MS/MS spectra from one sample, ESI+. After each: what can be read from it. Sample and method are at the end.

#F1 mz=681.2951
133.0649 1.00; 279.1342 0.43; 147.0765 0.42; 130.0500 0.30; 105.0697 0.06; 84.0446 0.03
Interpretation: Fragments with one fitting formula: 130.0500 C5H8NO3+, 105.0697 C8H9+. RT = 1.5 min

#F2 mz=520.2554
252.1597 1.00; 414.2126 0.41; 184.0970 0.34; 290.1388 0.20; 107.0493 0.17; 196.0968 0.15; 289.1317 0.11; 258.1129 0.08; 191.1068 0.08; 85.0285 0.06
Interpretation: Fragments with one fitting formula: 85.0285 C4H5O2+. Tentative formulas, best first: C27H38NO9+, score 0.27. RT = 2.9 min

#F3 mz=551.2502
285.1850 1.00 C19H25O2+; 133.1013 0.68 C10H13+; 131.0854 0.64 C10H11+; 267.1746 0.44 C19H23O+; 105.0700 0.31 C8H9+; 127.0392 0.24 C6H7O3+; 159.1170 0.20 C12H15+; 85.0284 0.20 C4H5O2+; 227.1441 0.19 C16H19O+; 119.0858 0.18 C9H11+
Interpretation: Best ion formula, uncertain: C28H39O11+. RT = 2.9 min

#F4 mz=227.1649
171.1018 1.00 C9H15O3+ loss of C4H8; 101.0235 0.37 C4H5O3+; 125.0962 0.23 C8H13O+; 153.0912 0.21 C9H13O2+ loss of C4H10O; 227.1651 0.18 precursor; 84.9600 0.02; 93.0700 0.02; 121.1014 0.02; 107.0858 0.02; 167.1069 0.02
Interpretation: Likely formula C13H22O3 ([M+H]+, ion C13H23O3+). RT = 3.1 min

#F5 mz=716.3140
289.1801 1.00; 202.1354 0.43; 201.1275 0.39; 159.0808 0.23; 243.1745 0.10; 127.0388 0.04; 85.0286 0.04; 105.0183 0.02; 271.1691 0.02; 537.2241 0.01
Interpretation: Tentative formulas, best first: C33H50NO16+, score 0.32. RT = 3.4 min

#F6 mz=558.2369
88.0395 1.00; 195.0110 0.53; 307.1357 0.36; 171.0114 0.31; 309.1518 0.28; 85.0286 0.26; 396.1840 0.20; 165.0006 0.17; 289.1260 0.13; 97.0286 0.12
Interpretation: Losses from the precursor: C6H10O5 to 396.1840. Fragments with one fitting formula: 88.0395 C3H6NO2+, 85.0286 C4H5O2+. Tentative formulas, best first: C26H40NO10S+, score 0.39. RT = 3.6 min

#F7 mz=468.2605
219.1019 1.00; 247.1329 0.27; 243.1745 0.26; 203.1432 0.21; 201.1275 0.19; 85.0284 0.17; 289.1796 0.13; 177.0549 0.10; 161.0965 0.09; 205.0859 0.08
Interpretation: Fragments with one fitting formula: 85.0284 C4H5O2+. Tentative formulas, best first: C24H38NO8+, score 0.48. RT = 3.8 min

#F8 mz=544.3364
184.0734 1.00 C5H15NO4P+; 104.1071 0.88 C5H14NO+; 86.0967 0.22 C5H12N+; 544.3397 0.19 precursor; 124.9998 0.07 C2H6O4P+; 359.1281 0.05 C16H24O7P+; 526.3254 0.04; 433.7122 0.04; 362.6883 0.03; 412.4302 0.03
Interpretation: Tentatively the lipid LPC 20:4 (C28H50NO7P, [M+H]+). RT = 5.0 min

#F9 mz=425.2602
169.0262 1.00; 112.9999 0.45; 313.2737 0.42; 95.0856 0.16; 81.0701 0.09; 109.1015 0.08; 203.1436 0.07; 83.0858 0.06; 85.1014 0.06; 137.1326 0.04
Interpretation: Fragments with one fitting formula: 109.1015 C8H13+, 95.0856 C7H11+, 85.1014 C6H13+, 83.0858 C6H11+, 81.0701 C6H9+. RT = 5.4 min

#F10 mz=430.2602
294.1336 1.00 C15H20NO5+; 238.0712 0.71 C11H12NO5+; 430.2592 0.18 precursor; 226.0708 0.03; 149.1329 0.01; 93.0698 0.01; 205.1950 0.01
Interpretation: Likely formula C25H35NO5 ([M+H]+, ion C25H36NO5+). RT = 5.5 min

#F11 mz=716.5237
587.5043 1.00 C38H67O4+; 575.5034 0.97 C37H67O4+; 95.0857 0.55 C7H11+; 81.0701 0.43 C6H9+; 109.1014 0.26 C8H13+; 85.1015 0.15 C6H13+; 83.0859 0.15 C6H11+; 93.0700 0.14 C7H9+; 123.1171 0.14 C9H15+; 79.0546 0.14 C6H7+
Interpretation: Ion formula C39H75NO8P+; adduct and structure open. Likely class: Glycerophospholipids. A better scan would help confirm this. RT = 7.7 min

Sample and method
Organism or sample type: Cucumis melo
MS platform: Q Exactive
Study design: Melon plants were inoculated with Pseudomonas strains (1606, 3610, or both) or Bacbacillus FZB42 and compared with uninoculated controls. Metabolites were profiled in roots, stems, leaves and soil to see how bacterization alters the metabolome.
Material: root
Treatment: Pseudomonas 1606
Data set: bacterized plants
MassIVE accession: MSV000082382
